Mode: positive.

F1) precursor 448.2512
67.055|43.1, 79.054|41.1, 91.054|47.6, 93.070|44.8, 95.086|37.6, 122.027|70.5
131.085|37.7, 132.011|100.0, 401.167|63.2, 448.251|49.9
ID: Fragments with one fitting formula: 131.085 C10H11+, 95.086 C7H11+, 93.070 C7H9+, 91.054 C7H7+, 79.054 C6H7+, 67.055 C5H7+. Commonly read as 91.054 (benzyl or tropylium), though other structures fit. No formula scored well. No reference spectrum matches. It comes off at 351 s.

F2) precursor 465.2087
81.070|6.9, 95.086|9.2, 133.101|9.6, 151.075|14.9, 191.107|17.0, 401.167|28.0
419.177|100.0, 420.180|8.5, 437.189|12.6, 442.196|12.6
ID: Fragments with one fitting formula: 95.086 C7H11+, 81.070 C6H9+. Tentative formulas, best first: C19H33N2O11+ (80% of fragment height). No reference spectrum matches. It comes off at 342 s.

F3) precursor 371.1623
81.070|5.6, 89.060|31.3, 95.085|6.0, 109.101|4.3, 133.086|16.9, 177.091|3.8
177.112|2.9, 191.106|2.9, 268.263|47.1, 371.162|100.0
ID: Fragments with one fitting formula: 109.101 C8H13+, 95.085 C7H11+, 89.060 C4H9O2+, 81.070 C6H9+. Commonly read as 89.060 (polyethylene glycol unit), though other structures fit. No formula scored well. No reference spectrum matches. It comes off at 343 s.

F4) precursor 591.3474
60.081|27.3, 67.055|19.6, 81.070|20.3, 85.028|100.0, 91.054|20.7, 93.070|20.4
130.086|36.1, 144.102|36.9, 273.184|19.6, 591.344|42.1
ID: Ion formula probably C28H51N2O11+. This ion alone may not settle the call. (p = 0.81). It comes off at 345 s.
Peak formulas, by exact mass: 60.081 = C3H10N+; 67.055 = C5H7+; 81.070 = C6H9+; 85.028 = C4H5O2+; 91.054 = C7H7+; 93.070 = C7H9+; 130.086 = C6H12NO2+; 144.102 = C7H14NO2+; 273.184 = C18H25O2+; 591.344 = C28H51N2O11+ (precursor)

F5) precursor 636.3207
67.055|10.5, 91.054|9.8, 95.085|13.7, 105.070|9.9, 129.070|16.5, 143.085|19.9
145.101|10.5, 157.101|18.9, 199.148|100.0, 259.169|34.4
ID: Fragments with one fitting formula: 157.101 C12H13+, 145.101 C11H13+, 143.085 C11H11+, 129.070 C10H9+, 105.070 C8H9+, 95.085 C7H11+, 91.054 C7H7+, 67.055 C5H7+. No formula scored well. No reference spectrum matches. It comes off at 336 s.

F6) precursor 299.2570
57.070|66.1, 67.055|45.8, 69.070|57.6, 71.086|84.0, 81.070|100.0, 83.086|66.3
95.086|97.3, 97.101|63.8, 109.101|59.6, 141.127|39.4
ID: C18H35O3+; most likely C18H34O3 as [M+H]+. No structure assigned. Likely class: Fatty Acyls. (p = 0.83). It comes off at 354 s.
Candidates for C18H34O3 [M+H]+, with the chance of each: 9-Oxooctadecanoic acid, CCCCCCCCCC(=O)CCCCCCCC(=O)O, p=0.30; 10-Oxooctadecanoic acid, CCCCCCCCC(=O)CCCCCCCCC(=O)O, p=0.05; FA 18:1+1O, CCCCCCCCC1OC1CCCCCCCC(=O)O, p=0.04; other, p=0.61
Peak formulas, by exact mass: 57.070 = C4H9+; 67.055 = C5H7+; 69.070 = C5H9+; 71.086 = C5H11+; 81.070 = C6H9+; 83.086 = C6H11+; 95.086 = C7H11+; 97.101 = C7H13+; 109.101 = C8H13+; 141.127 = C9H17O+

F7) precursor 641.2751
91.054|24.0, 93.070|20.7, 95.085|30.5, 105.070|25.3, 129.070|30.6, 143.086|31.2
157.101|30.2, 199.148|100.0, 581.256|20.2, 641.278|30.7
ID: Precursor loses C2H4O2 to 581.256. Tentative formulas, best first: C26H45N2O16+ (100% of fragment height); C38H41O9+ (100% of fragment height). Under C26H45N2O16+: main product ions: 581.256 C24H41N2O14+, 199.148 C15H19+, 157.101 C12H13+, 143.086 C11H11+, 129.070 C10H9+, 105.070 C8H9+, 95.085 C7H11+, 93.070 C7H9+, 91.054 C7H7+. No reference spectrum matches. It comes off at 335 s.

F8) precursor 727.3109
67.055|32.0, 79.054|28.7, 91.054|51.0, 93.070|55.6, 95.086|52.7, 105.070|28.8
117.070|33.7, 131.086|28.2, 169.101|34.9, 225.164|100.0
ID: Fragments with one fitting formula: 169.101 C13H13+, 131.086 C10H11+, 117.070 C9H9+, 105.070 C8H9+, 95.086 C7H11+, 93.070 C7H9+, 91.054 C7H7+, 79.054 C6H7+, 67.055 C5H7+. Commonly read as 91.054 (benzyl or tropylium), though other structures fit. Tentative formulas, best first: C42H47O11+ (100% of fragment height); C30H51N2O18+ (100% of fragment height). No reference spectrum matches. It comes off at 345 s.

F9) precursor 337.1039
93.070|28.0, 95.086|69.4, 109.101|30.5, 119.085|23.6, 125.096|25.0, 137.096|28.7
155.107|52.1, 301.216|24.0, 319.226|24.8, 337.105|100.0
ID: Likely Diethylene glycol dibenzoate, O=C(OCCOCCOC(=O)c1ccccc1)c1ccccc1 (C18H18O5, [M+Na]+). This ion alone may not settle the call. (p = 0.74). It comes off at 343 s.
Peak formulas, by exact mass: 93.070 = C7H9+; 95.086 = C7H11+; 109.101 = C8H13+; 119.085 = C9H11+; 125.096 = C8H13O+; 137.096 = C9H13O+; 337.105 = C18H18NaO5+ (precursor)

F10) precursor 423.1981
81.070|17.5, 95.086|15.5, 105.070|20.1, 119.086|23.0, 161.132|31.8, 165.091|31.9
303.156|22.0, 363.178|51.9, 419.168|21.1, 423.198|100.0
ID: Precursor loses C2H4O2 to 363.178. Fragments with one fitting formula: 161.132 C12H17+, 119.086 C9H11+, 105.070 C8H9+, 95.086 C7H11+, 81.070 C6H9+. Tentative formulas, best first: C17H31N2O10+ (94% of fragment height). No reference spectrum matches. It comes off at 333 s.

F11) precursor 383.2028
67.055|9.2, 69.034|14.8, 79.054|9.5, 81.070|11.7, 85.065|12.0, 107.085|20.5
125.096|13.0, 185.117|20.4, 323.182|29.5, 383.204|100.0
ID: Precursor loses C2H4O2 to 323.182. Fragments with one fitting formula: 125.096 C8H13O+, 107.085 C8H11+, 85.065 C5H9O+, 81.070 C6H9+, 79.054 C6H7+, 69.034 C4H5O+, 67.055 C5H7+. No formula scored well. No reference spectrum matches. It comes off at 341 s.

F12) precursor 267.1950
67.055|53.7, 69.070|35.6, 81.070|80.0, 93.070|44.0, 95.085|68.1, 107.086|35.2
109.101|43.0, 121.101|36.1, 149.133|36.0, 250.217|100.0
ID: Fragments with one fitting formula: 149.133 C11H17+, 121.101 C9H13+, 109.101 C8H13+, 107.086 C8H11+, 95.085 C7H11+, 93.070 C7H9+, 81.070 C6H9+, 69.070 C5H9+, 67.055 C5H7+. No formula scored well. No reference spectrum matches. It comes off at 350 s.

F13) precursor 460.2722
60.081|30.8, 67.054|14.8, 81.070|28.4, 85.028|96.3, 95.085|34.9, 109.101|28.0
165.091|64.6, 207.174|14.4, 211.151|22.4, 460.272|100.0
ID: Ion formula probably C23H42NO6S+. (p = 0.67). It comes off at 340 s.
Peak formulas, by exact mass: 60.081 = C3H10N+; 67.054 = C5H7+; 81.070 = C6H9+; 85.028 = C4H5O2+; 95.085 = C7H11+; 109.101 = C8H13+; 165.091 = C10H13O2+; 207.174 = C14H23O+; 211.151 = C13H23S+; 460.272 = C23H42NO6S+ (precursor)

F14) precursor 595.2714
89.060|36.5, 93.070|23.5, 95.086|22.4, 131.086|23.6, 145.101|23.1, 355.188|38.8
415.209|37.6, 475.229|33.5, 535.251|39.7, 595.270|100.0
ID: Precursor loses C2H4O2 to 535.251, C6H12O6 to 415.209. Fragments with one fitting formula: 145.101 C11H13+, 131.086 C10H11+, 95.086 C7H11+, 93.070 C7H9+, 89.060 C4H9O2+. Commonly read as 89.060 (polyethylene glycol unit), though other structures fit. Tentative formulas, best first: C25H43N2O14+ (100% of fragment height). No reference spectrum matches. It comes off at 349 s.

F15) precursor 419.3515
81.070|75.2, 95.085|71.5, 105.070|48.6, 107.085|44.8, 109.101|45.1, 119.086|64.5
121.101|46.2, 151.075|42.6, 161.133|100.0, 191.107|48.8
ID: Fragments with one fitting formula: 161.133 C12H17+, 121.101 C9H13+, 119.086 C9H11+, 109.101 C8H13+, 107.085 C8H11+, 105.070 C8H9+, 95.085 C7H11+, 81.070 C6H9+. No formula scored well. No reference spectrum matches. It comes off at 338 s.

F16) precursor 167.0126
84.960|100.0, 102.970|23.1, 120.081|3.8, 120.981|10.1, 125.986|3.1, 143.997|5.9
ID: Reads as inorganic or metal-containing ion. (p = 0.80). It comes off at 345 s.

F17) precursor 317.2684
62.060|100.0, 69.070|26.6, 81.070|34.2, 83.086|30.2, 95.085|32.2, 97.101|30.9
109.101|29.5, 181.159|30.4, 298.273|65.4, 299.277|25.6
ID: C18H37O4+; most likely C18H36O4 as [M+H]+. No structure assigned. (p = 0.99). It comes off at 349 s.
Candidates for C18H36O4 [M+H]+, with the chance of each: 9,10-Dihydroxystearic acid, CCCCCCCCC(O)C(O)CCCCCCCC(=O)O, p=0.08; 10,12-dihydroxyoctadecanoic acid, CCCCCCC(O)CC(O)CCCCCCCCC(=O)O, p=0.06; 9,18-dihydroxyoctadecanoic acid, O=C(O)CCCCCCCC(O)CCCCCCCCCO, p=0.06; 9,12-dihydroxy stearic acid, CCCCCCC(O)CCC(O)CCCCCCCC(=O)O, p=0.05; other, p=0.75
Peak formulas, by exact mass: 69.070 = C5H9+; 81.070 = C6H9+; 83.086 = C6H11+; 95.085 = C7H11+; 97.101 = C7H13+; 109.101 = C8H13+

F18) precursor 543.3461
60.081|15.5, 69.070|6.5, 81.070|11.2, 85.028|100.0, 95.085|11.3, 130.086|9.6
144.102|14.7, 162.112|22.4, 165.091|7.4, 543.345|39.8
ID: Tentative formulas, best first: C28H51N2O6S+ (100% of fragment height). Under C28H51N2O6S+: main product ions: 165.091 C10H13O2+, 162.112 C7H16NO3+, 144.102 C7H14NO2+, 130.086 C6H12NO2+, 95.085 C7H11+, 85.028 C4H5O2+, 81.070 C6H9+, 69.070 C5H9+, 60.081 C3H10N+. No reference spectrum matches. It comes off at 340 s.

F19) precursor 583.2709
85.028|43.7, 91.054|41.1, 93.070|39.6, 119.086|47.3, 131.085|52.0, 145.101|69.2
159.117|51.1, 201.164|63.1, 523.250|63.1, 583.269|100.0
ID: C27H44NaO12+; most likely C27H44O12 as [M+Na]+. No structure assigned. This ion alone may not settle the call. (p = 0.84). It comes off at 348 s.
Peak formulas, by exact mass: 85.028 = C4H5O2+; 91.054 = C7H7+; 93.070 = C7H9+; 119.086 = C9H11+; 131.085 = C10H11+; 145.101 = C11H13+; 159.117 = C12H15+; 201.164 = C15H21+; 523.250 = C25H40NaO10+ (C2H4O2 lost); 583.269 = C27H44NaO12+ (precursor)

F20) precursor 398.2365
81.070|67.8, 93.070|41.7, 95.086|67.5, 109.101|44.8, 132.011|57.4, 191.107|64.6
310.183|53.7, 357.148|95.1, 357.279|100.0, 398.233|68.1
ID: Fragments with one fitting formula: 109.101 C8H13+, 95.086 C7H11+, 93.070 C7H9+, 81.070 C6H9+. No formula scored well. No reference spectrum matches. It comes off at 338 s.

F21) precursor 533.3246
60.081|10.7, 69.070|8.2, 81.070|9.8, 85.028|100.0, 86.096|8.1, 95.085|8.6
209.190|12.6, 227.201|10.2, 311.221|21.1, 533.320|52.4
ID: Tentative formulas, best first: C26H49N2O7S+ (100% of fragment height). Under C26H49N2O7S+: assigned ions: 311.221 C18H31O4+, 227.201 C14H27O2+, 209.190 C14H25O+, 95.085 C7H11+, 86.096 C5H12N+, 85.028 C4H5O2+, 81.070 C6H9+, 69.070 C5H9+, 60.081 C3H10N+. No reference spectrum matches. It comes off at 337 s.

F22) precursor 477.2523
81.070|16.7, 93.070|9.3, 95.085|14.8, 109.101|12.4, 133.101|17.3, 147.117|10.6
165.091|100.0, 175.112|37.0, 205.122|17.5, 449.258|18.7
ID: Precursor loses CO to 449.258. Fragments with one fitting formula: 147.117 C11H15+, 109.101 C8H13+, 95.085 C7H11+, 93.070 C7H9+, 81.070 C6H9+. Tentative formulas, best first: C24H37N4O4S+ (100% of fragment height); C32H33N2O2+ (96% of fragment height). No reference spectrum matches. It comes off at 339 s.

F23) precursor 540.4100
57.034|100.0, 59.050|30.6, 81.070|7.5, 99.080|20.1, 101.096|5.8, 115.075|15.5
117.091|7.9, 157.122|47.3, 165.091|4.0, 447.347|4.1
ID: C27H58NO9+; most likely C27H54O9 as [M+NH4]+. No structure assigned. Likely class: Organooxygen compounds. (p = 0.88). It comes off at 353 s.
Candidates for C27H54O9 [M+NH4]+, with the chance of each: C=CCOCC(C)OCC(C)OCC(C)OCC(C)OCC(C)OCC(C)OCC(C)OCC(C)O (in silico), p=0.19; C=CCOC(C)COC(C)COC(C)COC(C)COC(C)COC(C)COC(C)COC(C)CO (in silico), p=0.03; other, p=0.78
Peak formulas, by exact mass: 57.034 = C3H5O+; 59.050 = C3H7O+; 81.070 = C6H9+; 99.080 = C6H11O+; 101.096 = C6H13O+; 115.075 = C6H11O2+; 117.091 = C6H13O2+; 157.122 = C9H17O2+

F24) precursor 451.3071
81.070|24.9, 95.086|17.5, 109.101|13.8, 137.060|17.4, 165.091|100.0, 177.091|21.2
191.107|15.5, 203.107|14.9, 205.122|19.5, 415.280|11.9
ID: Ion formula probably C26H43O6+. (p = 0.74). It comes off at 341 s.
Peak formulas, by exact mass: 81.070 = C6H9+; 95.086 = C7H11+; 109.101 = C8H13+; 137.060 = C8H9O2+; 165.091 = C10H13O2+; 177.091 = C11H13O2+; 191.107 = C12H15O2+; 203.107 = C13H15O2+; 205.122 = C13H17O2+

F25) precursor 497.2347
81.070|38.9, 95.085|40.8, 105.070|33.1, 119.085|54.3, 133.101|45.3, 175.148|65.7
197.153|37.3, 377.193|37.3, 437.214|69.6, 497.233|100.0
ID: Precursor loses C2H4O2 to 437.214. Fragments with one fitting formula: 119.085 C9H11+, 105.070 C8H9+, 95.085 C7H11+, 81.070 C6H9+. Tentative formulas, best first: C20H37N2O12+ (100% of fragment height); C23H38NaO10+ (100% of fragment height). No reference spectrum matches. It comes off at 337 s.

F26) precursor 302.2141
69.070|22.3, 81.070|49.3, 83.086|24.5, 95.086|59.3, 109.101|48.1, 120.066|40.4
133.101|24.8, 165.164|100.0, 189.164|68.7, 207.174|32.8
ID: Ion formula probably C16H32NO2S+. (p = 0.81). It comes off at 336 s.
Peak formulas, by exact mass: 69.070 = C5H9+; 81.070 = C6H9+; 83.086 = C6H11+; 95.086 = C7H11+; 109.101 = C8H13+; 165.164 = C12H21+; 189.164 = C14H21+; 207.174 = C14H23O+ (C2H9NOS lost)

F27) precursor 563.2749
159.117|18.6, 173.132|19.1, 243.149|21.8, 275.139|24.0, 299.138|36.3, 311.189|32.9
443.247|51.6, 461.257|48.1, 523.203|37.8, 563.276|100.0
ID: Fragments with one fitting formula: 173.132 C13H17+, 159.117 C12H15+. No formula scored well. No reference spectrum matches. It comes off at 343 s.

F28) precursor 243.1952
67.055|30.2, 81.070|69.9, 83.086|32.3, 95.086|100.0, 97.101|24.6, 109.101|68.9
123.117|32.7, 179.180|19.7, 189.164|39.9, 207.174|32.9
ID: Precursor loses 2 H2O to 207.174, 3 H2O to 189.164, CH2O2 + H2O to 179.180. Fragments with one fitting formula: 123.117 C9H15+, 109.101 C8H13+, 97.101 C7H13+, 95.086 C7H11+, 83.086 C6H11+, 81.070 C6H9+, 67.055 C5H7+. No formula scored well. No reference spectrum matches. It comes off at 354 s.

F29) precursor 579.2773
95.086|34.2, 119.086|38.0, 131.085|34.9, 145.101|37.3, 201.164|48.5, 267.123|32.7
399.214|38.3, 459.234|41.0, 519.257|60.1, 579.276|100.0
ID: Ion formula probably C28H44NaO11+. (p = 0.59). It comes off at 343 s.
Peak formulas, by exact mass: 95.086 = C7H11+; 119.086 = C9H11+; 131.085 = C10H11+; 145.101 = C11H13+; 201.164 = C15H21+; 267.123 = C14H19O5+; 399.214 = C22H32NaO5+; 459.234 = C24H36NaO7+; 519.257 = C26H40NaO9+ (C2H4O2 lost); 579.276 = C28H44NaO11+ (precursor)

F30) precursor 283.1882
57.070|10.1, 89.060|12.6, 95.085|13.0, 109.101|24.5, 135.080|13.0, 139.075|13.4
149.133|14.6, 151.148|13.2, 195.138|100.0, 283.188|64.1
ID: Fragments with one fitting formula: 89.060 C4H9O2+, 57.070 C4H9+. No formula scored well. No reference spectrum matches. It comes off at 351 s.

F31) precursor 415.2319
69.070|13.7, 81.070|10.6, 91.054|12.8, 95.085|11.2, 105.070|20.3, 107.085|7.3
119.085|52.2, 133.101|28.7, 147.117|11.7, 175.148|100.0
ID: C21H35O8+; most likely C21H34O8 as [M+H]+. No structure assigned. (p = 0.89). It comes off at 344 s.
Candidates for C21H34O8 [M+H]+, with the chance of each: CC(=O)OC(C)C=CC1=C(C)CC(OC2OC(CO)C(O)C(O)C2O)CC1(C)C (in silico), p=0.11; other, p=0.89
Peak formulas, by exact mass: 69.070 = C5H9+; 81.070 = C6H9+; 91.054 = C7H7+; 95.085 = C7H11+; 105.070 = C8H9+; 107.085 = C8H11+; 119.085 = C9H11+; 147.117 = C11H15+; 175.148 = C13H19+

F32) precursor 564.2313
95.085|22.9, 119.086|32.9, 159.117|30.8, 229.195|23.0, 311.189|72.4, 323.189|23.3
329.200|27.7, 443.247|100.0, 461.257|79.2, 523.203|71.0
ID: Fragments with one fitting formula: 159.117 C12H15+, 119.086 C9H11+, 95.085 C7H11+. No formula scored well. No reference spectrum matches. It comes off at 343 s.

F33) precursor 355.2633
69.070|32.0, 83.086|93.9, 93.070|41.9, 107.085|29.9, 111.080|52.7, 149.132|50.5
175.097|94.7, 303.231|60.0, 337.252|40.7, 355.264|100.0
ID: Ion formula probably C24H35O2+. (p = 0.86). It comes off at 346 s.
Peak formulas, by exact mass: 69.070 = C5H9+; 83.086 = C6H11+; 93.070 = C7H9+; 107.085 = C8H11+; 111.080 = C7H11O+; 149.132 = C11H17+; 303.231 = C20H31O2+ (C4H4 lost); 337.252 = C24H33O+ (H2O lost); 355.264 = C24H35O2+ (precursor)

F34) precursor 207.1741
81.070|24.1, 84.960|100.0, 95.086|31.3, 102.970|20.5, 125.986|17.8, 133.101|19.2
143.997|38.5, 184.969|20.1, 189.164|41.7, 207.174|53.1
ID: Ion formula C14H23O+; adduct and structure open. (p = 0.92). It comes off at 353 s.
Peak formulas, by exact mass: 81.070 = C6H9+; 95.086 = C7H11+; 189.164 = C14H21+ (H2O lost); 207.174 = C14H23O+ (precursor)

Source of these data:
Organism: Homo sapiens
MS platform: Q Exactive
Study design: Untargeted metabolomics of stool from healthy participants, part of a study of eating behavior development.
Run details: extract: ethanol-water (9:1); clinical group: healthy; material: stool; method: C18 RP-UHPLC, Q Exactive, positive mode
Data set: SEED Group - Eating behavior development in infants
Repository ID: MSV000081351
